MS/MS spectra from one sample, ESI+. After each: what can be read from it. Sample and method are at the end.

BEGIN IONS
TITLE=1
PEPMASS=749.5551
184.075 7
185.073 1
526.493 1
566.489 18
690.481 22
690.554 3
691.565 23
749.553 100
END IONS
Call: The ion is C41H79N2NaO6P+. Likely class: Sphingolipids. tR 5.6 min.
Peak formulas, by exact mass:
  749.553: C41H79N2NaO6P+ precursor
  690.554: C40H78NNaO4P+ (loss of CHNO2)
  690.481: C38H70NNaO6P+ (loss of C3H9N)
  184.075: C12H10NO+

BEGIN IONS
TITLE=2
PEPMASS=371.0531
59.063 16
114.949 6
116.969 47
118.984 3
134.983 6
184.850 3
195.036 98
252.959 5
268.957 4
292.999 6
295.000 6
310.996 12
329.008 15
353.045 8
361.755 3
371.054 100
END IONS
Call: Likely metal adduct ion. tR 5.6 min.

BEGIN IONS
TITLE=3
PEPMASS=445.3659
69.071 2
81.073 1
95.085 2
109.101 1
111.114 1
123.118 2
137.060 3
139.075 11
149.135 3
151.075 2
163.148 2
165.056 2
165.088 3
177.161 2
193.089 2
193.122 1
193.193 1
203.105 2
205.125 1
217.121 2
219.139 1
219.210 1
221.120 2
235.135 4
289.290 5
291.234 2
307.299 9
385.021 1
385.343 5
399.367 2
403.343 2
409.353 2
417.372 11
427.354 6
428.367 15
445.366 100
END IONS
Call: Ion formula probably C29H49O3+. tR 5.7 min.
Peak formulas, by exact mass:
  445.366: C29H49O3+ precursor
  428.367: C29H48O2+•
  427.354: C29H47O2+ (loss of H2O)
  417.372: C28H49O2+ (loss of CO)
  307.299: C21H39O+ (loss of C8H10O2)
  291.234: C19H31O2+ (loss of C10H18O)
  289.290: C21H37+ (loss of C8H12O3)
  219.210: C16H27+
  219.139: C14H19O2+
  217.121: C14H17O2+
  193.122: C12H17O2+
  163.148: C12H19+
  151.075: C9H11O2+
  139.075: C8H11O2+
  137.060: C8H9O2+
  109.101: C8H13+
  95.085: C7H11+
Candidates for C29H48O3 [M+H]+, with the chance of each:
  Cc1c(C)c2c(c(C)c1O)CC(=O)C(C)(CCCC(C)CCCC(C)CCCC(C)C)O2 (0.07)
  Cc1c(C)c2c(c(C=O)c1O)CCC(C)(CCCC(C)CCCC(C)CCCC(C)C)O2 (0.06)
  Cc1c(C)c2c(c(C)c1O)C(=O)CC(C)(CCCC(C)CCCC(C)CCCC(C)C)O2 (0.04)
  other (0.83)

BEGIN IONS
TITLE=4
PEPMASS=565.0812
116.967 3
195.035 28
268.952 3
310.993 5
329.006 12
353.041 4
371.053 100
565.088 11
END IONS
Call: Ranked ion formulas (unconfirmed): C27H22N2O8PS+ 0.13. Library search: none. tR 5.7 min.

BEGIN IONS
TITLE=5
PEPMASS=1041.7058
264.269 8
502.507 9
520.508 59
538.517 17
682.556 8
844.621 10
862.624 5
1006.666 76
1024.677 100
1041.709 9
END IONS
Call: C52H101N2O18+; most likely C52H97NO18 as [M+NH4]+. No structure assigned. tR 5.8 min.
Peak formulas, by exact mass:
  1041.709: C52H101N2O18+ precursor
  1024.677: C52H98NO18+ (loss of NH3)
  1006.666: C52H96NO17+ (loss of H2O + NH3)
  862.624: C46H88NO13+ (loss of C6H13NO5)
  844.621: C46H86NO12+ (loss of C6H15NO6)
  264.269: C18H34N+
Candidates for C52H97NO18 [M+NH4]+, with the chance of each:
  CCCCCCCCCCCCCC=CC(O)C(COC1OC(CO)C(OC2OC(CO)C(OC3OC(CO)C(O)C(O)C3O)C(O)C2O)C(O)C1O)NC(=O)CCCCCCCCCCCCCCC (0.30)
  iGb3Cer d18:0/16:1, CCCCCCCCCC=CCCCCC(=O)NC(COC1OC(CO)C(OC2OC(CO)C(O)C(OC3OC(CO)C(O)C(O)C3O)C2O)C(O)C1O)C(O)CCCCCCCCCCCCCCC (0.09)
  CCCCCCCCCCCCCC=CC(O)C(COC1OC(COC2OC(COC3OC(CO)C(O)C(O)C3O)C(O)C(O)C2O)C(O)C(O)C1O)NC(=O)CCCCCCCCCCCCCCC (0.06)
  CCCCCCCCCCC=CCCCCCCCCCCCC(=O)NC(COC1OC(CO)C(OC2OC(CO)C(OC3OC(CO)C(O)C(O)C3O)C(O)C2O)C(O)C1O)C(O)CCCCCCC (0.03)
  other (0.52)

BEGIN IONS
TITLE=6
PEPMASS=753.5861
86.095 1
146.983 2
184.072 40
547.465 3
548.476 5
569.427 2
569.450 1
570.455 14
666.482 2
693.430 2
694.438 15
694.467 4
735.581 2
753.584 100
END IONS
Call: Ion formula probably C43H82N2O6P+. tR 5.8 min.

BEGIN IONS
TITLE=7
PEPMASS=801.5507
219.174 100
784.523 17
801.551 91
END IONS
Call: [M+NH4]+ of C48H69N3O6; best candidate, uncertain: Irganox 3114, CC(C)(C)c1cc(Cn2c(=O)n(Cc3cc(C(C)(C)C)c(O)c(C(C)(C)C)c3)c(=O)n(Cc3cc(C(C)(C)C)c(O)c(C(C)(C)C)c3)c2=O)cc(C(C)(C)C)c1O. tR 5.9 min.
Peak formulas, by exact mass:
  801.551: C48H73N4O6+ precursor
  784.523: C48H70N3O6+ (loss of NH3)
  219.174: C15H23O+
Candidates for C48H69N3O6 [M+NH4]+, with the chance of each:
  Irganox 3114, CC(C)(C)c1cc(Cn2c(=O)n(Cc3cc(C(C)(C)C)c(O)c(C(C)(C)C)c3)c(=O)n(Cc3cc(C(C)(C)C)c(O)c(C(C)(C)C)c3)c2=O)cc(C(C)(C)C)c1O (0.65)
  other (0.35)

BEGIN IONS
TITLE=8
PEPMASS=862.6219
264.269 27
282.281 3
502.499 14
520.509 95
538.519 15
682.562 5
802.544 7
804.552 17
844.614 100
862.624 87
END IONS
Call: A weak lead: Hex2Cer 34:1;O2, C46H87NO13, [M+H]+. tR 5.9 min.
Peak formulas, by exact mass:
  862.624: C46H88NO13+ precursor
  844.614: C46H86NO12+ (loss of H2O)
  804.552: C42H78NO13+ (loss of C4H10)
  682.562: C40H76NO7+ (loss of C6H12O6)
  538.519: C34H68NO3+
  520.509: C34H66NO2+
  502.499: C34H64NO+
  264.269: C18H34N+

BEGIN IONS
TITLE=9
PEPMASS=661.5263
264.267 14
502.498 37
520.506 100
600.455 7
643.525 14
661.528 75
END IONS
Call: Probably PE-Cer 34:1;O2, C36H73N2O6P, as [M+H]+. tR 6.0 min.
Peak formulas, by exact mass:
  661.528: C36H74N2O6P+ precursor
  520.506: C34H66NO2+ (loss of C2H8NO4P)
  502.498: C34H64NO+ (loss of C2H10NO5P)
  264.267: C18H34N+

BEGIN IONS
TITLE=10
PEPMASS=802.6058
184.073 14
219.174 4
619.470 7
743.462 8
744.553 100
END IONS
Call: Ion formula probably C43H85N3O8P+. This ion alone may not settle the call. tR 6.1 min.
Peak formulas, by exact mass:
  744.553: C41H79NO8P+ (loss of C2H6N2)
  619.470: C34H68O7P+ (loss of C9H17N3O)
  184.073: C5H15NO4P+

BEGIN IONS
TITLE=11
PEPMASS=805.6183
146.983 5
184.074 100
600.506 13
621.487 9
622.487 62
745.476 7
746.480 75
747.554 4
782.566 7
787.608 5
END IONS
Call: Ion formula probably C45H87N2NaO6P+. This ion alone may not settle the call. tR 6.1 min.

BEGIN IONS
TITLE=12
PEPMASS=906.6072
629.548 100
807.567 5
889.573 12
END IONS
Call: A weak lead: PI 38:3, C47H85O13P, [M+NH4]+. tR 6.2 min.
Peak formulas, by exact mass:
  629.548: C41H73O4+

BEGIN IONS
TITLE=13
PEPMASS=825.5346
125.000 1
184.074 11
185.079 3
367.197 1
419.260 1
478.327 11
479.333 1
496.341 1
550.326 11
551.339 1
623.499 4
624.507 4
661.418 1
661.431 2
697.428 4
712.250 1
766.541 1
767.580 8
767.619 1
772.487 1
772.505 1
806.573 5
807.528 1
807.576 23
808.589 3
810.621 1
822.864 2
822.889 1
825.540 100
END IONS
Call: Ion formula probably C44H78N2O10P+. This scan alone may not settle the call. tR 6.2 min.

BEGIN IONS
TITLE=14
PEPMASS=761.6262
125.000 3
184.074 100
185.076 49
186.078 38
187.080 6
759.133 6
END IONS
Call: Probably PC O-35:1, C43H86NO7P, as [M+H]+. What was isolated is the M+1 isotope of that ion. tR 6.4 min.

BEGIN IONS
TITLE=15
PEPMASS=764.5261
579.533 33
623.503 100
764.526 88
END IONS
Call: Ion formula probably C43H75NO8P+. This scan alone may not settle the call. tR 6.4 min.
Peak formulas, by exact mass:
  764.526: C43H75NO8P+ precursor
  623.503: C41H67O4+ (loss of C2H8NO4P)
  579.533: C37H71O4+ (loss of C6H4NO4P)

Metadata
Source: Homo sapiens
Material: fasted plasma
Clinical group: healthy control
Method: positive mode QTOF
Title: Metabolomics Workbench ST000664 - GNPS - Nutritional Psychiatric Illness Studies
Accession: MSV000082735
